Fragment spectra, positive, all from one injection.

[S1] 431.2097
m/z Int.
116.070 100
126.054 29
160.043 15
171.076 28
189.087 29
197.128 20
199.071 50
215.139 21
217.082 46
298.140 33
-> C18H31N4O8+; most likely C18H30N4O8 as [M+H]+. No structure assigned. (p = 0.86). Observed at 131 s.
Assigned peaks: 116.070: C5H10NO2+; 126.054: C6H8NO2+; 171.076: C7H11N2O3+; 189.087: C7H13N2O4+; 197.128: C10H17N2O2+; 199.071: C8H11N2O4+; 215.139: C10H19N2O3+; 217.082: C8H13N2O5+; 298.140: C13H20N3O5+ loss of C5H11NO3

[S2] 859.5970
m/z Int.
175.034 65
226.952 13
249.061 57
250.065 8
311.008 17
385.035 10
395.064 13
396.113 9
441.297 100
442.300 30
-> Best ion formula, uncertain: C52H84NaO8+. This scan alone may not settle the call. (p = 0.90). Observed at 94 s.
Assigned peaks: 175.034: C8H8NaO3+; 249.061: C9H13O8+

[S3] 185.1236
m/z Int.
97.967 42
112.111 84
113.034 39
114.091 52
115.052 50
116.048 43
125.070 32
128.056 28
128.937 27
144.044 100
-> Small ions: 112.111 C7H14N+. Observed at 198 s.

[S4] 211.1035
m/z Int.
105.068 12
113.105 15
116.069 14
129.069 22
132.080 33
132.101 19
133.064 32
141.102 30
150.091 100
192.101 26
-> Small ions: 116.069 C5H10NO2+, 113.105 C6H13N2+. Observed at 112 s.

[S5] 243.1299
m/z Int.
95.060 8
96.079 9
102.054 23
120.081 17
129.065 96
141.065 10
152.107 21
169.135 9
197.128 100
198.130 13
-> C11H19N2O4+; most likely C11H18N2O4 as [M+H]+. No structure assigned. This scan alone may not settle the call. (p = 0.89). Observed at 204 s.
Assigned peaks: 95.060: C5H7N2+ loss of C6H12O4; 96.079: C6H10N+ loss of C5H9NO4; 102.054: C4H8NO2+ loss of C7H11NO2; 120.081: C8H10N+ loss of C3H9NO4; 129.065: C5H9N2O2+ loss of C6H10O2; 141.065: C6H9N2O2+ loss of C5H10O2; 152.107: C9H14NO+ loss of C2H5NO3; 197.128: C10H17N2O2+ loss of CH2O2

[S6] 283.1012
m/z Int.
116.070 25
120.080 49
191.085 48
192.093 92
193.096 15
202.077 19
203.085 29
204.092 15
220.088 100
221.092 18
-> Composition C14H16N2NaO3+; not identified further. This ion alone may not settle the call. Observed at 141 s.

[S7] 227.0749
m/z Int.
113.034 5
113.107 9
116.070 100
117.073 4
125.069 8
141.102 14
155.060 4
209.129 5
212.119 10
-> [M+Na]+ of C11H12N2O2; a weak lead is Tryptophan, NC(Cc1c[nH]c2ccccc12)C(=O)O or something close to it. This ion alone may not settle the call. (p = 0.55). Observed at 101 s.
Assigned peaks: 116.070: C5H10NO2+ loss of C6H2NNa; 155.060: C10H7N2+ loss of CH5NaO2

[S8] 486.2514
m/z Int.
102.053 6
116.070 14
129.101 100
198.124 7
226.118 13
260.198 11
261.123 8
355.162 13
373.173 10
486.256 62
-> Best ion formula, uncertain: C21H36N5O8+. (p = 0.80). Observed at 143 s.
Assigned peaks: 116.070: C5H10NO2+; 226.118: C10H16N3O3+; 486.256: C21H36N5O8+ (precursor)

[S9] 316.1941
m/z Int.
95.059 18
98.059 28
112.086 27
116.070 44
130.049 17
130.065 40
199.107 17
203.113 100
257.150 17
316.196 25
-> C13H26N5O4+; most likely C13H25N5O4 as [M+H]+. No structure assigned. (p = 0.82). Observed at 131 s.
Assigned peaks: 95.059: C5H7N2+; 98.059: C5H8NO+; 112.086: C5H10N3+; 116.070: C5H10NO2+; 130.049: C5H8NO3+ loss of C8H18N4O; 130.065: C9H8N+ loss of C4H18N4O4; 199.107: C9H15N2O3+ loss of C4H11N3O; 203.113: C7H15N4O3+ loss of C6H11NO; 257.150: C12H21N2O4+ loss of CH5N3; 316.196: C13H26N5O4+ (precursor)

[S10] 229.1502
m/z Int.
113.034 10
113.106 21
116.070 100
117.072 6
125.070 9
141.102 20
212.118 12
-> Unknown. Observed at 104 s.

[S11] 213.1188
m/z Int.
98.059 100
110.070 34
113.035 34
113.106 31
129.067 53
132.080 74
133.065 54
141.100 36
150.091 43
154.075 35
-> Small ions: 113.106 C6H13N2+. Observed at 106 s.

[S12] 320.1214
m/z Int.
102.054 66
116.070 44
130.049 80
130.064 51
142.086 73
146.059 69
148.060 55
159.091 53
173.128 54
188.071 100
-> Best ion formula, uncertain: C15H18N3O5+. (p = 0.56). Observed at 201 s.
Assigned peaks: 102.054: C4H8NO2+; 116.070: C5H10NO2+; 130.049: C5H8NO3+ loss of C10H10N2O2; 130.064: C9H8N+ loss of C6H10N2O5; 142.086: C7H12NO2+ loss of C8H6N2O3; 146.059: C9H8NO+ loss of C6H10N2O4; 148.060: C5H10NO4+ loss of C10H8N2O; 159.091: C10H11N2+ loss of C5H7NO5; 188.071: C11H10NO2+ loss of C4H8N2O3

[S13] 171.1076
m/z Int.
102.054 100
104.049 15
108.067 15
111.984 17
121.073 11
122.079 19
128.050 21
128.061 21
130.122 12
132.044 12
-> Unknown. Observed at 121 s.

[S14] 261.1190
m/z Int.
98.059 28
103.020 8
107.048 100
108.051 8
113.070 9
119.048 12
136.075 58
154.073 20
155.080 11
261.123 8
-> [M+H]+ of C14H16N2O3; probably cyclo(tyrosyl-prolyl), O=C1NC(Cc2ccc(O)cc2)C(=O)N2CCCC12 or a near isomer. Class: Carboxylic acids and derivatives. (p = 0.87). Observed at 103 s.
Structure candidates for C14H16N2O3 [M+H]+, most likely first: 0.87 cyclo(tyrosyl-prolyl), O=C1NC(Cc2ccc(O)cc2)C(=O)N2CCCC12; 0.04 O=C1NC2CCCN(C2=O)C1Cc1ccc(O)cc1; 0.09 none of these
Assigned peaks: 98.059: C5H8NO+ loss of C9H9NO2; 107.048: C7H7O+ loss of C7H10N2O2; 113.070: C5H9N2O+ loss of C9H8O2; 119.048: C8H7O+ loss of C6H10N2O2; 136.075: C8H10NO+ loss of C6H7NO2; 155.080: C7H11N2O2+ loss of C7H6O; 261.123: C14H17N2O3+ (precursor)

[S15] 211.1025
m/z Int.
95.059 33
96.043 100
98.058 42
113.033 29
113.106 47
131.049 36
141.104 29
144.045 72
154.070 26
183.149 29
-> Small ions: 113.106 C6H13N2+. Observed at 137 s.

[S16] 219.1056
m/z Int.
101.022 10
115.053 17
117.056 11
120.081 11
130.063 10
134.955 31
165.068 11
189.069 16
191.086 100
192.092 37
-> Unassigned. Observed at 136 s.

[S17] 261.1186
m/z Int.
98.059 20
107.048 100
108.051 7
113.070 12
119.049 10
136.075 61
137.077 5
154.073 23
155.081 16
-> [M+H]+ of C14H16N2O3; probably cyclo(tyrosyl-prolyl), O=C1NC(Cc2ccc(O)cc2)C(=O)N2CCCC12 or a near isomer. Class: Carboxylic acids and derivatives. (p = 0.87). Observed at 137 s.
Structure candidates for C14H16N2O3 [M+H]+, most likely first: 0.87 cyclo(tyrosyl-prolyl), O=C1NC(Cc2ccc(O)cc2)C(=O)N2CCCC12; 0.04 O=C1NC2CCCN(C2=O)C1Cc1ccc(O)cc1; 0.09 none of these
Assigned peaks: 98.059: C5H8NO+ loss of C9H9NO2; 107.048: C7H7O+ loss of C7H10N2O2; 113.070: C5H9N2O+ loss of C9H8O2; 119.049: C8H7O+ loss of C6H10N2O2; 136.075: C8H10NO+ loss of C6H7NO2; 155.081: C7H11N2O2+ loss of C7H6O

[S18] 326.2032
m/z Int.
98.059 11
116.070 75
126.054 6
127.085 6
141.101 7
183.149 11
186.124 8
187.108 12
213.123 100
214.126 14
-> [M+H]+ of C16H27N3O4; a weak lead is Ile-Pro-Pro, CCC(C)C(N)C(=O)N1CCCC1C(=O)N1CCCC1C(=O)O or something close to it. Class: Polypeptides. (p = 0.52). Observed at 103 s.
Structure candidates for C16H27N3O4 [M+H]+, most likely first: 0.38 Ile-Pro-Pro, CCC(C)C(N)C(=O)N1CCCC1C(=O)N1CCCC1C(=O)O; 0.30 Leu-Pro-Pro, CC(C)CC(N)C(=O)N1CCCC1C(=O)N1CCCC1C(=O)O; 0.32 none of these
Assigned peaks: 98.059: C5H8NO+; 116.070: C5H10NO2+; 126.054: C6H8NO2+; 127.085: C6H11N2O+ loss of C10H17NO3; 141.101: C7H13N2O+ loss of C9H15NO3; 183.149: C10H19N2O+ loss of C6H9NO3; 186.124: C8H16N3O2+ loss of C8H12O2; 187.108: C8H15N2O3+ loss of C8H13NO; 213.123: C10H17N2O3+ loss of C6H11NO

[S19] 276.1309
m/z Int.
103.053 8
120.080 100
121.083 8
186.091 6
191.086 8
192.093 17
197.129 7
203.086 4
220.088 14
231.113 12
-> [M+H]+ of C14H17N3O3; a weak lead is Cyclo(S-Phe-S-Gln), NC(=O)CCC1NC(=O)C(Cc2ccccc2)NC1=O or something close to it. This scan alone may not settle the call. (p = 0.55). Observed at 130 s.
Structure candidates for C14H17N3O3 [M+H]+, most likely first: 0.55 Cyclo(S-Phe-S-Gln), NC(=O)CCC1NC(=O)C(Cc2ccccc2)NC1=O; 0.45 none of these
Assigned peaks: 103.053: C8H7+ loss of C6H11N3O3; 120.080: C8H10N+ loss of C6H8N2O3; 186.091: C12H12NO+ loss of C2H6N2O2; 231.113: C13H15N2O2+ loss of CH3NO

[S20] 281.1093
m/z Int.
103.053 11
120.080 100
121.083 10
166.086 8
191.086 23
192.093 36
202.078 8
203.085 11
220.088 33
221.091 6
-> Composition C13H17N2O5+; not identified further. This scan alone may not settle the call. Much of the strong signal is not assigned to this ion. Observed at 119 s.

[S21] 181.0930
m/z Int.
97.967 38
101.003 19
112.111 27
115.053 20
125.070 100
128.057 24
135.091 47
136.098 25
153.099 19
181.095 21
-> Losses from the precursor: CO to 153.099. Small ions: 112.111 C7H14N+. Observed at 196 s.

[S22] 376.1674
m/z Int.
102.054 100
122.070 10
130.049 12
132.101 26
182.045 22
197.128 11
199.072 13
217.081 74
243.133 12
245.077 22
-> C15H26N3O8+; most likely C15H25N3O8 as [M+H]+. No structure assigned. (p = 0.97). Observed at 129 s.
Structure candidates for C15H25N3O8 [M+H]+, most likely first: 0.07 Asp-Glu-Ile, CCC(C)C(NC(=O)C(CCC(=O)O)NC(=O)C(N)CC(=O)O)C(=O)O; 0.06 Asp-Glu-Leu, CC(C)CC(NC(=O)C(CCC(=O)O)NC(=O)C(N)CC(=O)O)C(=O)O; 0.87 none of these
Assigned peaks: 102.054: C4H8NO2+; 122.070: C6H8N3+; 130.049: C5H8NO3+; 132.101: C6H14NO2+; 182.045: C8H8NO4+ loss of C7H18N2O4; 197.128: C10H17N2O2+ loss of C5H9NO6; 199.072: C8H11N2O4+ loss of C7H15NO4; 217.081: C8H13N2O5+ loss of C7H13NO3; 243.133: C11H19N2O4+ loss of C4H7NO4

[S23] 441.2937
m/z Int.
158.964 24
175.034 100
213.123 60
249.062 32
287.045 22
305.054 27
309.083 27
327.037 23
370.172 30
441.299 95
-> No confident match or formula. Observed at 93 s.

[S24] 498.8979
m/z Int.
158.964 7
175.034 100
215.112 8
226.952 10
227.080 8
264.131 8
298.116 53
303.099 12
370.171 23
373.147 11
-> Reads as inorganic or metal-containing ion. This scan alone may not settle the call. (p = 0.64). Observed at 95 s.

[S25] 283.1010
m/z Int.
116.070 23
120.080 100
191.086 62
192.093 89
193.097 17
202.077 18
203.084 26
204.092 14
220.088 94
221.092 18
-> Composition C14H16N2NaO3+; not identified further. This ion alone may not settle the call. Much of the strong signal is not assigned to this ion. Observed at 109 s.

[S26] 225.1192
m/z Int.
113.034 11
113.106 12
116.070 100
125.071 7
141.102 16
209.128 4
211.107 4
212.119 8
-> Best ion formula, uncertain: C11H17N2O3+. This scan alone may not settle the call. (p = 0.65). Observed at 115 s.
Assigned peaks: 113.034: C4H5N2O2+ loss of C7H12O; 113.106: C6H13N2+ loss of C5H4O3; 116.070: C5H10NO2+ loss of C6H7NO; 125.071: C6H9N2O+ loss of C5H8O2; 141.102: C7H13N2O+ loss of C4H4O2; 211.107: C10H15N2O3+ loss of CH2

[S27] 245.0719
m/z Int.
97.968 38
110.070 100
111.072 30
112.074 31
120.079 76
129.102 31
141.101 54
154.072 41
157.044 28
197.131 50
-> Not annotated. Observed at 127 s.

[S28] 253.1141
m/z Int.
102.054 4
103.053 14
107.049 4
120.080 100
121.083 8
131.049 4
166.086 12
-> [M+H]+ of C12H16N2O4; a weak lead is Ser-phe, NC(CO)C(=O)NC(Cc1ccccc1)C(=O)O or something close to it. Class: Carboxylic acids and derivatives. (p = 0.67). Observed at 119 s.
Structure candidates for C12H16N2O4 [M+H]+, most likely first: 0.67 Ser-phe, NC(CO)C(=O)NC(Cc1ccccc1)C(=O)O; 0.33 none of these
Assigned peaks: 102.054: C4H8NO2+ loss of C8H9NO2; 103.053: C8H7+ loss of C4H10N2O4; 107.049: C7H7O+ loss of C5H10N2O3; 120.080: C8H10N+ loss of C4H7NO4; 131.049: C9H7O+ loss of C3H10N2O3; 166.086: C9H12NO2+ loss of C3H5NO2

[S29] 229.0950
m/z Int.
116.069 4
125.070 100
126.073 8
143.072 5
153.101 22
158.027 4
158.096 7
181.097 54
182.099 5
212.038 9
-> Formula candidates: C13H13N2O2+ 0.77. Assuming C13H13N2O2+: fragments: 158.096 C11H12N+, 125.070 C6H9N2O+. Observed at 195 s.

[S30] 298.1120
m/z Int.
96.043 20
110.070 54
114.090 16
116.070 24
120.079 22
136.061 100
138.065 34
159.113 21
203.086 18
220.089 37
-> Best ion formula, uncertain: C11H16N5O5+. This scan alone may not settle the call. (p = 0.77). Observed at 105 s.
Assigned peaks: 96.043: C5H6NO+; 110.070: C5H8N3+ loss of C6H8N2O5; 114.090: C6H12NO+ loss of C5H4N4O4; 116.070: C5H10NO2+ loss of C6H6N4O3; 120.079: C8H10N+ loss of C3H6N4O5; 136.061: C5H6N5+ loss of C6H10O5; 138.065: C6H8N3O+ loss of C5H8N2O4; 220.089: C7H14N3O5+ loss of C4H2N2

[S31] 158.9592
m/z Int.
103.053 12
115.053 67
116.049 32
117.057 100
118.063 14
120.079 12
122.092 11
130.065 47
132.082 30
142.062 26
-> Unknown. Observed at 94 s.

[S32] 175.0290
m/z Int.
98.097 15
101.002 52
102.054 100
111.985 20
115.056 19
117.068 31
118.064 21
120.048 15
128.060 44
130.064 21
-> Small ions: 102.054 C4H8NO2+. Observed at 106 s.

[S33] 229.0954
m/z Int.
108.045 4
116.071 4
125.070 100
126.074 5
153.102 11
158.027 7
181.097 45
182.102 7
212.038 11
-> Formula candidates: C13H13N2O2+ 0.70. Assuming C13H13N2O2+: peaks explained: 125.070 C6H9N2O+, 108.045 C6H6NO+. Observed at 164 s.

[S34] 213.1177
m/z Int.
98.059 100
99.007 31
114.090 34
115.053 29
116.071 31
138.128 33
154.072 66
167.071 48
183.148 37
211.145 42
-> Small ions: 138.128 C9H16N+. Observed at 199 s.

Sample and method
Organism or sample type: Photorhabdus or Xenorhabdus
Instrument: impact
Preparation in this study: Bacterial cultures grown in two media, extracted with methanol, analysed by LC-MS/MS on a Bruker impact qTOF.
Material: bacterial culture extract
Extract: methanol
Method: Bruker impact qTOF LC-MS/MS
Study: PhotoXeno Thai screen
